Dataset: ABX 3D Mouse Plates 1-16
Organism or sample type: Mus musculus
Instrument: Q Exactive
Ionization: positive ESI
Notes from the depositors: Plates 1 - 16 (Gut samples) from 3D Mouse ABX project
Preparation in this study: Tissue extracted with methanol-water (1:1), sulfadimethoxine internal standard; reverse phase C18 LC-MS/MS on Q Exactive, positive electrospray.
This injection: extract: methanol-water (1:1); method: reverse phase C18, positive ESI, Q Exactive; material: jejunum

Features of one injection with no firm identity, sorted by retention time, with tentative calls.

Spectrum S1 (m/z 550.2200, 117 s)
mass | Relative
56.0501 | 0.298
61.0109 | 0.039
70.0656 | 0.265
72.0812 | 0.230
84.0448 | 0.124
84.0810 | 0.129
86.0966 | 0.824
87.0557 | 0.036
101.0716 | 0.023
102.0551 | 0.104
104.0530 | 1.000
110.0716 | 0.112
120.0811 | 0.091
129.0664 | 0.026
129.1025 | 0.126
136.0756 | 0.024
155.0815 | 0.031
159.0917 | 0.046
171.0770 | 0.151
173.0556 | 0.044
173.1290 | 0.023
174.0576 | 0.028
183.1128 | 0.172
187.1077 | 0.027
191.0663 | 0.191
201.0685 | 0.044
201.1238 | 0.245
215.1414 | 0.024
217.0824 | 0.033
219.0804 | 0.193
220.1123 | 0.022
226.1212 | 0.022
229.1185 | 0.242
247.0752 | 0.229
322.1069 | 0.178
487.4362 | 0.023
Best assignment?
Fragments: 104.0530 C4H10NS+, 86.0966 C5H12N+, 70.0656 C4H8N+, 56.0501 C3H6N+. C21H36N5O10S+; most likely C21H35N5O10S as [M+H]+. No structure assigned.

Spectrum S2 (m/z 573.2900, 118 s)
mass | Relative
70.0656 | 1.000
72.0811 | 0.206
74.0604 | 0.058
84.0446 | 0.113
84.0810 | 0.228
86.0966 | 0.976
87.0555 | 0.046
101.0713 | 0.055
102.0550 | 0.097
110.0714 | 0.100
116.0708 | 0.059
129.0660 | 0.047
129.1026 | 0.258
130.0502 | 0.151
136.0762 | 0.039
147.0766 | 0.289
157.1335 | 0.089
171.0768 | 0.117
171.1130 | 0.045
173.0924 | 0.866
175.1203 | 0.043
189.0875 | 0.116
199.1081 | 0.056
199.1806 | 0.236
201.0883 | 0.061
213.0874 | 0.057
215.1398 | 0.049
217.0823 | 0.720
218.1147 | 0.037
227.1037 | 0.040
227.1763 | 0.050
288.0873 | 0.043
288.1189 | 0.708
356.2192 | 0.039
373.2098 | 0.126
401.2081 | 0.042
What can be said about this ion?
Fragment formulas: 288.1189 C11H18N3O6+, 217.0823 C8H13N2O5+, 173.0924 C7H13N2O3+, 147.0766 C5H11N2O3+, 86.0966 C5H12N+, 70.0656 C4H8N+. Best ion formula, uncertain: C24H41N6O10+.

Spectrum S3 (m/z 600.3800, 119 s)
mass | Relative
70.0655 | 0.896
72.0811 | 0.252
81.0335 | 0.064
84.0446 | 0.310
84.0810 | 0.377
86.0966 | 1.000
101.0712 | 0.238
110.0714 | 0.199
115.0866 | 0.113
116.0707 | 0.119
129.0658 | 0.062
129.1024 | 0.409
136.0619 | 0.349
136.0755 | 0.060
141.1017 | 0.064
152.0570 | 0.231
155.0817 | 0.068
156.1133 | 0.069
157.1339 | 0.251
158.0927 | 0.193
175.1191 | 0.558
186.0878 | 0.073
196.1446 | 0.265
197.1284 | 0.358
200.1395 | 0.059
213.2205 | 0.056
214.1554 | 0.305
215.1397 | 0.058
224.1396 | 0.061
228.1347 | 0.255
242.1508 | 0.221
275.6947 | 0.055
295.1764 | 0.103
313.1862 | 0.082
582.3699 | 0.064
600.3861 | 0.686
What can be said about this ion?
C26H50N9O7+; most likely C26H49N9O7 as [M+H]+. No structure assigned. Class: Polypeptides.

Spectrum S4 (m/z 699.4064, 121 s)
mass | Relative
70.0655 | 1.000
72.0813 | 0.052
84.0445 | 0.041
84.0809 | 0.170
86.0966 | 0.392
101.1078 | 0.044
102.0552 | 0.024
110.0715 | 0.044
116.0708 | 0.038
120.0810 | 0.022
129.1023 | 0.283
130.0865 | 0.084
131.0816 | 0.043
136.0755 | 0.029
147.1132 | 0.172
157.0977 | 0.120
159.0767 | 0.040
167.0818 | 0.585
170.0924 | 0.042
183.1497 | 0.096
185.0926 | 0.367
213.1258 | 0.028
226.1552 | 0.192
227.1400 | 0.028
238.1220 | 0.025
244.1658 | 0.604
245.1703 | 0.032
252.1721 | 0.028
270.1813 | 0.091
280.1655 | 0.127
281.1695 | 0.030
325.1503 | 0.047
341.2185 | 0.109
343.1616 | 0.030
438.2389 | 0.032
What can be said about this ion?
Best ion formula, uncertain: C31H55N8O10+.

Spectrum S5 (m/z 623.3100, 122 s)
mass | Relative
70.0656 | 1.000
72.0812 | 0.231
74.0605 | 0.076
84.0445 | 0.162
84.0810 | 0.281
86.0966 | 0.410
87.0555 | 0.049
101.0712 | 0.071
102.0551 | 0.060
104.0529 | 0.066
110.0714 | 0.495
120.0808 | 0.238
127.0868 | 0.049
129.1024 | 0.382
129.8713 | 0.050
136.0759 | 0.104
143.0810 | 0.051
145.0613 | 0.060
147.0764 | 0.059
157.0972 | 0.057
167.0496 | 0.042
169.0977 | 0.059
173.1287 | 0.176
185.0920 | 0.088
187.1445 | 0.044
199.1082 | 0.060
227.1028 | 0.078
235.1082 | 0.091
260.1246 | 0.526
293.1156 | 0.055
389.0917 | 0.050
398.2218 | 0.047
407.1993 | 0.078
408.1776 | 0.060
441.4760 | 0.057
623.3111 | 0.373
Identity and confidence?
Low-mass fragments fit 173.1287 C8H17N2O2+, 120.0808 C8H10N+, 110.0714 C5H8N3+, 86.0966 C5H12N+, 84.0810 C5H10N+, 84.0445 C4H6NO+, 72.0812 C4H10N+, 70.0656 C4H8N+. Commonly read as 120.0808 (phenylalanine immonium), 110.0714 (histidine immonium), 86.0966 (leucine or isoleucine immonium), though other structures fit. Formula: undetermined. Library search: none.

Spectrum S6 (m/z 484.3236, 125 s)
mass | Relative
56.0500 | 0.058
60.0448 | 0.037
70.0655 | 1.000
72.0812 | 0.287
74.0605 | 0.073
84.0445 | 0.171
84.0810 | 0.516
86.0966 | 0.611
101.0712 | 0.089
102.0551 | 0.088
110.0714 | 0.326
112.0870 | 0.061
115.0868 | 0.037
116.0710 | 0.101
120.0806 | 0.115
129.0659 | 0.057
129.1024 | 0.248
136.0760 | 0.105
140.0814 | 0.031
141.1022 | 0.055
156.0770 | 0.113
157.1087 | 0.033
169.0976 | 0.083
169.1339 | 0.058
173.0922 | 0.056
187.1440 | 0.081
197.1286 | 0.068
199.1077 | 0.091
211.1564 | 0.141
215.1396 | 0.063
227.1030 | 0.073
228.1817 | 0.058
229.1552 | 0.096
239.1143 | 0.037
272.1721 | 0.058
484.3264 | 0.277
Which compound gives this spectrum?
C22H42N7O5+; most likely C22H41N7O5 as [M+H]+. No structure assigned.

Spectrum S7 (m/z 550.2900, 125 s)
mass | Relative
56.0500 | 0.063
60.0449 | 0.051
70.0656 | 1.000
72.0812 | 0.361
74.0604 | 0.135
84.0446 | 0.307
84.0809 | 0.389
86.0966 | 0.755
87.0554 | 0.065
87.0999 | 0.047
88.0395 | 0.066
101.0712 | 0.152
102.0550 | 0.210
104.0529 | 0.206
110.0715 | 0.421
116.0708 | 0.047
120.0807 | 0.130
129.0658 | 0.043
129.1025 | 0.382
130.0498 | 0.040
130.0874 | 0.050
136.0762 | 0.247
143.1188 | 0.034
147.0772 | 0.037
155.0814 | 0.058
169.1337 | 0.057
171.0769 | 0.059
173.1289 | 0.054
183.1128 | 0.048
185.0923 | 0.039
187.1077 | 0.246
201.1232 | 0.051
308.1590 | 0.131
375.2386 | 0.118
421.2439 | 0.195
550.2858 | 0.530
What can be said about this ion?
Low-mass fragments fit 136.0762 C8H10NO+, 110.0715 C5H8N3+, 102.0550 C4H8NO2+, 86.0966 C5H12N+, 84.0809 C5H10N+, 84.0446 C4H6NO+, 72.0812 C4H10N+, 70.0656 C4H8N+. Commonly read as 136.0762 (tyrosine immonium), 110.0715 (histidine immonium), 86.0966 (leucine or isoleucine immonium), though other structures fit. Formula: undetermined. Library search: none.

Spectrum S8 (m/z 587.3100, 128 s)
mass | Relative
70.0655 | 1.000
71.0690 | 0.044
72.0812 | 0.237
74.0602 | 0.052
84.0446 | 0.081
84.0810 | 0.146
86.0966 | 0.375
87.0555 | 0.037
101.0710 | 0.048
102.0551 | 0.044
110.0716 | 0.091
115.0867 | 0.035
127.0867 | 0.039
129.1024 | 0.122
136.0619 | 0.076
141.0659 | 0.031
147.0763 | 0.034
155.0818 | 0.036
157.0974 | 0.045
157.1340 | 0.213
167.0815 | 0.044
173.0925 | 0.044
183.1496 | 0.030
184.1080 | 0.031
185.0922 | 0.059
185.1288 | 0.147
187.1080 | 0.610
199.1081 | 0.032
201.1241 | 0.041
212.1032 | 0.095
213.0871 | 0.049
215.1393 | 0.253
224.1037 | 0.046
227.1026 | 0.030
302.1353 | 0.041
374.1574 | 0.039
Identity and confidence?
Low-mass fragments fit 157.1340 C8H17N2O+, 136.0619 C5H6N5+, 110.0716 C5H8N3+, 86.0966 C5H12N+, 84.0810 C5H10N+, 84.0446 C4H6NO+, 72.0812 C4H10N+, 70.0655 C4H8N+. Commonly read as 86.0966 (leucine or isoleucine immonium), 70.0655 (proline immonium), though other structures fit. Formula: undetermined. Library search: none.

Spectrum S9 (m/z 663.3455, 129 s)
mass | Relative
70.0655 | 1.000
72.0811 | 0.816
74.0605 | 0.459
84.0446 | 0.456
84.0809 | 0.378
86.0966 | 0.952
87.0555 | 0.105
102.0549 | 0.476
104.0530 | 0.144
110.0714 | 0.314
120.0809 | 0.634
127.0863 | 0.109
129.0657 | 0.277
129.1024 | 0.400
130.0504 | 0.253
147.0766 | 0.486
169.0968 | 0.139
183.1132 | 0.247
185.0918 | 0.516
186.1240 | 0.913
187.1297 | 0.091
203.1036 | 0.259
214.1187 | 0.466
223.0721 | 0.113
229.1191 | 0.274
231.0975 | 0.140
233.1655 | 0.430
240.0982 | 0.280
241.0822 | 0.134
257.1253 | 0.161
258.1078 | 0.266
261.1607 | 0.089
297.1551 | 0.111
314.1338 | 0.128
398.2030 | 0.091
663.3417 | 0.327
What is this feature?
Best ion formula, uncertain: C30H47N8O9+. This ion alone may not settle the call.

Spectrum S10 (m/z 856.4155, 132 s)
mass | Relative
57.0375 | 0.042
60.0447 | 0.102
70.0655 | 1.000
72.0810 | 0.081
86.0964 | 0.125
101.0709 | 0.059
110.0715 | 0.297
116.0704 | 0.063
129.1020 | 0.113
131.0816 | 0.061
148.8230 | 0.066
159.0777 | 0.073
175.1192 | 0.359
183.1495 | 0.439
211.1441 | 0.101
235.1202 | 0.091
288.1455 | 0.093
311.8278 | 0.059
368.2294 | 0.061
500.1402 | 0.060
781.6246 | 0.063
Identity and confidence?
Low-mass fragments fit 131.0816 C5H11N2O2+, 116.0704 C5H10NO2+, 110.0715 C5H8N3+, 101.0709 C4H9N2O+, 86.0964 C5H12N+, 72.0810 C4H10N+, 70.0655 C4H8N+, 60.0447 C2H6NO+. Commonly read as 110.0715 (histidine immonium), 70.0655 (proline immonium), though other structures fit. Formula: undetermined. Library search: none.

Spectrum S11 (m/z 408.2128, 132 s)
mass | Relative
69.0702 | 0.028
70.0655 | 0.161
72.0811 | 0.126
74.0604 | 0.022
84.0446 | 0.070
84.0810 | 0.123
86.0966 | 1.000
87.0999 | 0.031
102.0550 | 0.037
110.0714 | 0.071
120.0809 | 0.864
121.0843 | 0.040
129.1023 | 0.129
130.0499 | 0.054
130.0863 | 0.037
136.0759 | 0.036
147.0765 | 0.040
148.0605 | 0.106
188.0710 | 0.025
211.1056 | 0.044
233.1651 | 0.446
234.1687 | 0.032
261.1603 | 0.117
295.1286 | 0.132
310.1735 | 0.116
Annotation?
C20H30N3O6+; most likely C20H29N3O6 as [M+H]+. No structure assigned.
Ranked candidates for C20H29N3O6 [M+H]+: Leu-Phe-Glu, CC(C)CC(N)C(=O)NC(Cc1ccccc1)C(=O)NC(CCC(=O)O)C(=O)O, p=0.28; Ile-Phe-Glu, CCC(C)C(N)C(=O)NC(Cc1ccccc1)C(=O)NC(CCC(=O)O)C(=O)O, p=0.17; none of these, p=0.55

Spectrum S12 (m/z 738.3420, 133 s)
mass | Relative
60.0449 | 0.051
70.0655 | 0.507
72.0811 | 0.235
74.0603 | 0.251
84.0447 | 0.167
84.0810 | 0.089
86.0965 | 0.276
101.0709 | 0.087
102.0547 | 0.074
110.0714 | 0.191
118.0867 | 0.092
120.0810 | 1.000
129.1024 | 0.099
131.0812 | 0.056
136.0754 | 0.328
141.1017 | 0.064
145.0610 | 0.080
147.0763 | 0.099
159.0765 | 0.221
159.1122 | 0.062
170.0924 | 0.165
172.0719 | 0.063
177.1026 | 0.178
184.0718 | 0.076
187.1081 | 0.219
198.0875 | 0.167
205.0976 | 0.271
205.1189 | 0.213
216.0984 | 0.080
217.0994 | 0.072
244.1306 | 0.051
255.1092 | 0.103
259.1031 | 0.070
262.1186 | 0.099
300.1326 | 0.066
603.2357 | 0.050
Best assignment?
Low-mass fragments fit 159.0765 C6H11N2O3+, 120.0810 C8H10N+, 110.0714 C5H8N3+, 86.0965 C5H12N+, 84.0447 C4H6NO+, 74.0603 C3H8NO+, 72.0811 C4H10N+, 70.0655 C4H8N+. Commonly read as 120.0810 (phenylalanine immonium), 110.0714 (histidine immonium), 84.0447 (glutamate or glutamine fragment), though other structures fit. Formula: undetermined. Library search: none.

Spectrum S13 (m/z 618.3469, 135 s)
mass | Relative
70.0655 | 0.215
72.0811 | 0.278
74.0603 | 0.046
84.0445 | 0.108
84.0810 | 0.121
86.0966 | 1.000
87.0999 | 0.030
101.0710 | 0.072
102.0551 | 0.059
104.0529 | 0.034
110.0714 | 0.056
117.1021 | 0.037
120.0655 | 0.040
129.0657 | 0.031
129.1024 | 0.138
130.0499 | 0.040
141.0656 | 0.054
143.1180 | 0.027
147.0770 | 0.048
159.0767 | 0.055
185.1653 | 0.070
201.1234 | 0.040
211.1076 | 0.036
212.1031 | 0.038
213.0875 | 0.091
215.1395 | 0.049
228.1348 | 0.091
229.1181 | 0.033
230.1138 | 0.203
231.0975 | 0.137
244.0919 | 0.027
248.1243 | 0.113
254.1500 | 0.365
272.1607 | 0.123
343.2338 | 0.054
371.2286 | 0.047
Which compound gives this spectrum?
Best ion formula, uncertain: C26H48N7O10+.
Ranked candidates for C26H47N7O10 [M+H]+: CC(C)CC(NC(=O)C(NC(=O)CN)C(C)O)C(=O)NC(C(=O)NC(CCC(N)=O)C(=O)NC(C(=O)O)C(C)O)C(C)C (in silico), p=0.12; none of these, p=0.88

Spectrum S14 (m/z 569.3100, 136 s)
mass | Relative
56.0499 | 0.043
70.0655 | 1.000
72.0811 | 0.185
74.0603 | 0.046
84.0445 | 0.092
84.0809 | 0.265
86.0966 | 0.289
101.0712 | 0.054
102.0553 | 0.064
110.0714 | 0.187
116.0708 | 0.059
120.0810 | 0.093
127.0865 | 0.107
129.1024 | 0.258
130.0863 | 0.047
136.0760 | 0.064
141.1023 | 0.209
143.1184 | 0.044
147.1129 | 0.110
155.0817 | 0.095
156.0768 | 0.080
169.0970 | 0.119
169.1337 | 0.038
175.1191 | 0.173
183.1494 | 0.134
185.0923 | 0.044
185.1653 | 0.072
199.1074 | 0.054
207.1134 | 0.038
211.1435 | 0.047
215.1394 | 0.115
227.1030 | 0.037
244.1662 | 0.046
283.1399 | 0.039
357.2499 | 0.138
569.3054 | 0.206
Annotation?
Low-mass fragments fit 169.0970 C8H13N2O2+, 147.1129 C6H15N2O2+, 141.1023 C7H13N2O+, 110.0714 C5H8N3+, 86.0966 C5H12N+, 84.0809 C5H10N+, 72.0811 C4H10N+, 70.0655 C4H8N+. Commonly read as 110.0714 (histidine immonium), 86.0966 (leucine or isoleucine immonium), 84.0809 (lysine or pipecolate immonium), though other structures fit. Formula: undetermined. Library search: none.

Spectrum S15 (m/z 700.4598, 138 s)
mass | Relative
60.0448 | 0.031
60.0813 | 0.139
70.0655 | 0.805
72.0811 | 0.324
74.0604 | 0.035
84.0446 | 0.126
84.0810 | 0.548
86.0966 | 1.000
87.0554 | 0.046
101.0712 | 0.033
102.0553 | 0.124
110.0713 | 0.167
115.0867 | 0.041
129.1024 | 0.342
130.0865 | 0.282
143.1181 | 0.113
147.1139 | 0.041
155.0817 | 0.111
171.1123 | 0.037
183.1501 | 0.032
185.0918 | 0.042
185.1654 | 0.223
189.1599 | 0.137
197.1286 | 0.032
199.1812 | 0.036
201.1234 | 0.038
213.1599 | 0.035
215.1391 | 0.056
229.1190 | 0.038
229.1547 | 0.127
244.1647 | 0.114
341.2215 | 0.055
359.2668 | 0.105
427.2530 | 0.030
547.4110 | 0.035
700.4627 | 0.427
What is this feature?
Low-mass fragments fit 130.0865 C6H12NO2+, 110.0713 C5H8N3+, 86.0966 C5H12N+, 84.0810 C5H10N+, 84.0446 C4H6NO+, 72.0811 C4H10N+, 70.0655 C4H8N+, 60.0813 C3H10N+. Commonly read as 110.0713 (histidine immonium), 86.0966 (leucine or isoleucine immonium), 84.0810 (lysine or pipecolate immonium), though other structures fit. Formula: undetermined. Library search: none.

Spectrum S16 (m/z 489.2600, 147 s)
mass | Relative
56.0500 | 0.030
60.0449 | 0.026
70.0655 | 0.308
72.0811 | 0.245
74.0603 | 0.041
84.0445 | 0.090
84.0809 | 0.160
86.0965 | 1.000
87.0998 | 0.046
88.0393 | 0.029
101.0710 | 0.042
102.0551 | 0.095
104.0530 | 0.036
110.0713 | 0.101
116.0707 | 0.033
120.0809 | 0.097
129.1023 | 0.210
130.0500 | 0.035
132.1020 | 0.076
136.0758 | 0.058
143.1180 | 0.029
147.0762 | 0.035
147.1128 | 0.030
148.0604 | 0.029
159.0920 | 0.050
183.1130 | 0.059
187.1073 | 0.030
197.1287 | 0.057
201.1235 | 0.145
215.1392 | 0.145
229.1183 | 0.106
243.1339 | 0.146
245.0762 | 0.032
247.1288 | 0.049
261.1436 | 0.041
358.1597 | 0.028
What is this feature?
Low-mass fragments fit 120.0809 C8H10N+, 110.0713 C5H8N3+, 102.0551 C4H8NO2+, 86.0965 C5H12N+, 84.0809 C5H10N+, 84.0445 C4H6NO+, 72.0811 C4H10N+, 70.0655 C4H8N+. Commonly read as 86.0965 (leucine or isoleucine immonium), 84.0809 (lysine or pipecolate immonium), 70.0655 (proline immonium), though other structures fit. Ranked ion formulas (unconfirmed): C26H37N2O7+ (93% of fragment height). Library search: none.
